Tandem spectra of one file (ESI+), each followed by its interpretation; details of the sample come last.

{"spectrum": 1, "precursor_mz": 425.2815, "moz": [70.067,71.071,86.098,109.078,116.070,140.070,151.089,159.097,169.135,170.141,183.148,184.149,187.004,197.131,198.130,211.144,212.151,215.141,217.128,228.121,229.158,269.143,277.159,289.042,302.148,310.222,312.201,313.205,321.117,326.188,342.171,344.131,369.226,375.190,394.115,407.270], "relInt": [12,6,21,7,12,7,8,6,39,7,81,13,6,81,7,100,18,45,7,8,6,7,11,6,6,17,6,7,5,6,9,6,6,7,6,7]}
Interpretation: Likely formula C21H36N4O5 ([M+H]+, ion C21H37N4O5+). This scan alone may not settle the call. (p = 0.81). RT 2.4 min.
Ranked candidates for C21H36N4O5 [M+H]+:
CC(C)CC(N)C(=O)N1CCCC1C(=O)NC(C(=O)N1CCCC1C(=O)O)C(C)C (in silico): 12%
CCC(C)C(N)C(=O)N1CCCC1C(=O)NC(C(=O)N1CCCC1C(=O)O)C(C)C (in silico): 4%
none of these: 84%

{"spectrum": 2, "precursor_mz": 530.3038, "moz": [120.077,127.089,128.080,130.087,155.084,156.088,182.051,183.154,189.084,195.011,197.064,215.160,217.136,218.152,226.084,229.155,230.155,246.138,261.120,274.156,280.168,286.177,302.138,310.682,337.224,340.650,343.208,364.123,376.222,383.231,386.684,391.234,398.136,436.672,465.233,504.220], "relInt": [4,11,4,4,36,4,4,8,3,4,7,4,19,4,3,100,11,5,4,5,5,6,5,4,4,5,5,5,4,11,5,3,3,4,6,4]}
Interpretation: Tentatively CCC(C)C(NC(=O)C1CCCN1C(=O)CNC(=O)C1CCCN1C(=O)C(N)Cc1ccccc1)C(=O)O or a related isomer (C27H39N5O6, [M+H]+). Likely class: Polypeptides. (p = 0.52). RT 2.5 min.
Ranked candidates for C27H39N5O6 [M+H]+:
CCC(C)C(NC(=O)C1CCCN1C(=O)CNC(=O)C1CCCN1C(=O)C(N)Cc1ccccc1)C(=O)O: 36%
CC(C)CC(NC(=O)C1CCCN1C(=O)CNC(=O)C1CCCN1C(=O)C(N)Cc1ccccc1)C(=O)O (in silico): 8%
CCC(C)C(NC(=O)C1CCCN1C(=O)C(Cc1ccccc1)NC(=O)C1CCCN1C(=O)CN)C(=O)O: 4%
none of these: 52%

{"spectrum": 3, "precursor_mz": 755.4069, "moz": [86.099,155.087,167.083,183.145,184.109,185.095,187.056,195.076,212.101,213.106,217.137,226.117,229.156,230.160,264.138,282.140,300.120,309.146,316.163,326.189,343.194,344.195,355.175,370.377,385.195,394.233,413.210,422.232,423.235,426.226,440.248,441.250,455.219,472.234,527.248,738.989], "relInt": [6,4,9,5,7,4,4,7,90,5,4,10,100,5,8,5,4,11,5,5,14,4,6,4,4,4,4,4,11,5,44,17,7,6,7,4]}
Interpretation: Likely formula C33H54N8O12 ([M+H]+, ion C33H55N8O12+). (p = 0.86). RT 2.5 min.

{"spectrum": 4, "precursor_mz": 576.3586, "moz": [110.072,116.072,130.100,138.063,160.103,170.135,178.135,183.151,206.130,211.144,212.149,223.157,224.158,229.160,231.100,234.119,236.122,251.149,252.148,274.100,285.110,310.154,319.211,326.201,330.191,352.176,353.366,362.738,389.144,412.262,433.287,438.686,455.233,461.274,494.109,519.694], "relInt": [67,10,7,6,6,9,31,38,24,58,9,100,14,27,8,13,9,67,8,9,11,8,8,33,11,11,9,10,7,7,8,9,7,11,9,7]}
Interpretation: Likely formula C28H45N7O6 ([M+H]+, ion C28H46N7O6+). This scan alone may not settle the call. (p = 0.93). RT 2.8 min.
Ranked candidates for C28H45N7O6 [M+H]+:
CC(C)CC(NC(=O)C1CCCN1C(=O)C(CC(C)C)NC(=O)C(N)Cc1cnc[nH]1)C(=O)N1CCCC1C(=O)O: 30%
CCC(C)C(NC(=O)C1CCCN1C(=O)C(NC(=O)C(N)Cc1cnc[nH]1)C(C)CC)C(=O)N1CCCC1C(=O)O (in silico): 3%
CCC(C)C(NC(=O)C(N)Cc1cnc[nH]1)C(=O)N1CCCC1C(=O)NC(CC(C)C)C(=O)N1CCCC1C(=O)O (in silico): 3%
none of these: 64%

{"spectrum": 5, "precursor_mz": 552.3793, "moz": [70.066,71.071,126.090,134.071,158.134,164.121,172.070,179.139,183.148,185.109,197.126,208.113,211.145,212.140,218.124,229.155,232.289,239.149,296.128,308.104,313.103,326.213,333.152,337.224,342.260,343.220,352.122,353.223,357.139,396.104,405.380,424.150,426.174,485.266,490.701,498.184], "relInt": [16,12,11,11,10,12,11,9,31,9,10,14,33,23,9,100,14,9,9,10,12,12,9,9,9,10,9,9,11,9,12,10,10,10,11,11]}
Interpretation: Tentative composition C28H50N5O6+. This scan alone may not settle the call. (p = 0.70). RT 2.9 min.
Ranked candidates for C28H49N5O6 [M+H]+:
CCC(C)C(N)C(=O)N1CCCC1C(=O)NC(C(=O)N1CCCC1C(=O)NC(C(=O)O)C(C)CC)C(C)CC (in silico): 10%
none of these: 90%

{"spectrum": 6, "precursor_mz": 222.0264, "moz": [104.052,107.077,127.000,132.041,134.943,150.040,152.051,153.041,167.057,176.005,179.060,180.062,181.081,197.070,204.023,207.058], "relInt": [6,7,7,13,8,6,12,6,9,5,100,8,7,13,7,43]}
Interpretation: Reads as calcium adduct ion (CaC9H12NOS+). (p = 0.74). RT 3.3 min.

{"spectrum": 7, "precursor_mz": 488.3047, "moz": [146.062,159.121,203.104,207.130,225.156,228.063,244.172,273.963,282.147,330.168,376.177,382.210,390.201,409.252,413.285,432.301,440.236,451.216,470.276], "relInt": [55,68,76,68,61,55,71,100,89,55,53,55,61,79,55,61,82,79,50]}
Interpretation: Tentative composition C26H43NNaO6+. This scan alone may not settle the call. (p = 0.85). RT 3.6 min.
Ranked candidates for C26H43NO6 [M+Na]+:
glycocholic acid, CC(CCC(=O)NCC(=O)O)C1CCC2C3C(O)CC4CC(O)CCC4(C)C3CC(O)C12C: 13%
none of these: 87%

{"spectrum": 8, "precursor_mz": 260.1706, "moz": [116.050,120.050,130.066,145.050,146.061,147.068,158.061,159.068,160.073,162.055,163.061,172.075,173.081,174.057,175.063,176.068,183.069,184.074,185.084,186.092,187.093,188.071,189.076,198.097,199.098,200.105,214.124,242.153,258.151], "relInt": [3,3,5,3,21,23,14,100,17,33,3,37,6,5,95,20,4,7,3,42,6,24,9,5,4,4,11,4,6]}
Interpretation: Reads as calcium adduct ion (CaC15H26N+). (p = 0.70). RT 3.9 min.

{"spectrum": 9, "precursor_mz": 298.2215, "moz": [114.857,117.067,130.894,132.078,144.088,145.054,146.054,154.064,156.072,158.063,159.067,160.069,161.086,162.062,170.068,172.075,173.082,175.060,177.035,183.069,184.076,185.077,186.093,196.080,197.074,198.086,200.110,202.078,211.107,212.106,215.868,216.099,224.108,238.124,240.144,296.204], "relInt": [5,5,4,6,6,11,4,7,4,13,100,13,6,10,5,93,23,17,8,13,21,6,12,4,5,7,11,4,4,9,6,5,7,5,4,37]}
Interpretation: Tentatively CCCCCCCCC=CCc1cc(=O)c2ccccc2[nH]1 or a related isomer (C20H27NO, [M+H]+). Likely class: Quinolines and derivatives. (p = 0.63). RT 4.6 min.
Ranked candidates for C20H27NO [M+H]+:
CCCCCCCCC=CCc1cc(=O)c2ccccc2[nH]1: 49%
2-[(E)-dec-1-enyl]-1-methylquinolin-4-one, CCCCCCCCC=Cc1cc(=O)c2ccccc2n1C: 6%
2-octyl-1-prop-1-enylquinolin-4-one, CC=Cn1c(CCCCCCCC)cc(=O)c2ccccc21: 4%
none of these: 41%

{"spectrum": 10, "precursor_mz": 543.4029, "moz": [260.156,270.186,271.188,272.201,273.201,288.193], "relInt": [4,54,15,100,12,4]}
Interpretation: Tentative composition C36H51N2O2+. (p = 0.82). RT 4.6 min.
Ranked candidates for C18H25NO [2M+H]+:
2-Nonylquinolin-4(1h)-One, CCCCCCCCCc1cc(=O)c2ccccc2[nH]1: 30%
none of these: 70%

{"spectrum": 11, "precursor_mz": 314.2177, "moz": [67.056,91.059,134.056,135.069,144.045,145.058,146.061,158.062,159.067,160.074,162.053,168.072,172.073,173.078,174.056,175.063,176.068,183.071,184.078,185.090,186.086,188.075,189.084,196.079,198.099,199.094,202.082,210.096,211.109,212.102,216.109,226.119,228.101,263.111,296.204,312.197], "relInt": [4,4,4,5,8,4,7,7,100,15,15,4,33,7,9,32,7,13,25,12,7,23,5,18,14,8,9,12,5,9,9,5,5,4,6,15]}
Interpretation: Reads as calcium adduct ion (CaC17H33NNa+). (p = 0.66). RT 4.7 min.

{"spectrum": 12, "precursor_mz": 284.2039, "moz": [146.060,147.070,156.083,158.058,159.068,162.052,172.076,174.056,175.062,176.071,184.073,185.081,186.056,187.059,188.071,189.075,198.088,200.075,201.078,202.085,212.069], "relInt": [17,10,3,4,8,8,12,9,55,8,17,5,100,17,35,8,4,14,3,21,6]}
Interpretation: Reads as calcium adduct ion (CaC13H30N3O+). (p = 0.91). RT 4.7 min.

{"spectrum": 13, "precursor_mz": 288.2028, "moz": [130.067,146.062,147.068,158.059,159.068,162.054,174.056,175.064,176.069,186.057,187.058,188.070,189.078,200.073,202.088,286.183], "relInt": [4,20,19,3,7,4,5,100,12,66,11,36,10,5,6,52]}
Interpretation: Reads as calcium adduct ion (CaC17H30N+). (p = 0.56). RT 4.8 min.

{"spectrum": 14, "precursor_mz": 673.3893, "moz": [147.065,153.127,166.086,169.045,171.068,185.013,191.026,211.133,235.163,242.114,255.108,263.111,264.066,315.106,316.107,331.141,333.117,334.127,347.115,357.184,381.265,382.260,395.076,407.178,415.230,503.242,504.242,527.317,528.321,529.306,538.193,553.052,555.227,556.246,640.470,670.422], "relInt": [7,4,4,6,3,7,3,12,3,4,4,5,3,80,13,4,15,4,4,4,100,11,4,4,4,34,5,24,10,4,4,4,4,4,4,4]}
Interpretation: Tentatively Rha-Rha-C10-C10, CCCCCCCC(CC(=O)O)OC(=O)CC(CCCCCCC)OC1OC(C)C(O)C(O)C1OC1OC(C)C(O)C(O)C1O or a related isomer (C32H58O13, [M+Na]+). Likely class: Fatty Acyls. (p = 0.64). RT 4.9 min.
Ranked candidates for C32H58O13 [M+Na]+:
Rha-Rha-C10-C10, CCCCCCCC(CC(=O)O)OC(=O)CC(CCCCCCC)OC1OC(C)C(O)C(O)C1OC1OC(C)C(O)C(O)C1O: 64%
CCCCCCCC(CC(=O)O)OC(=O)CC(CCCCCCC)OC1OC(C)C(O)C(OC2OC(C)C(O)C(O)C2O)C1O: 6%
CCCCCCCC(CC(=O)O)OC(=O)CC(CCCCCCC)OC1(OC2OC(C)C(O)C(O)C2O)COC(C)C(O)C1O: 5%
CCCCCC(C)C(CC(=O)O)OC(=O)CC(OC1OC(C)C(O)C(O)C1OC1OC(C)C(O)C(O)C1O)C(C)CCCCC: 4%
none of these: 21%

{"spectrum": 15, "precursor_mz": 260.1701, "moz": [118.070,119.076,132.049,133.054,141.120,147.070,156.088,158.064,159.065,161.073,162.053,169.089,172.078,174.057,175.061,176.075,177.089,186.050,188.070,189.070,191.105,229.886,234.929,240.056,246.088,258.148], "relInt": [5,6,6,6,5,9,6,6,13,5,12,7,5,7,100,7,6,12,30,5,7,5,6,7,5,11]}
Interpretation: Reads as calcium adduct ion (CaC15H26N+). This scan alone may not settle the call. (p = 0.69). RT 5.0 min.

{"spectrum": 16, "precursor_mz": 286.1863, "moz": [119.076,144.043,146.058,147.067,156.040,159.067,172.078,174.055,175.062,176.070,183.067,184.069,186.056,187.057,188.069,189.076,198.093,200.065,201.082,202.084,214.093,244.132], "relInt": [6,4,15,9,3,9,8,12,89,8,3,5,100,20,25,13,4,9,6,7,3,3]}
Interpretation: Reads as calcium adduct ion (CaC15H29NNa+). (p = 0.79). RT 5.1 min.

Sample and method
Organism: Pseudomonas aeruginosa
MS platform: microTOF LC
Preparation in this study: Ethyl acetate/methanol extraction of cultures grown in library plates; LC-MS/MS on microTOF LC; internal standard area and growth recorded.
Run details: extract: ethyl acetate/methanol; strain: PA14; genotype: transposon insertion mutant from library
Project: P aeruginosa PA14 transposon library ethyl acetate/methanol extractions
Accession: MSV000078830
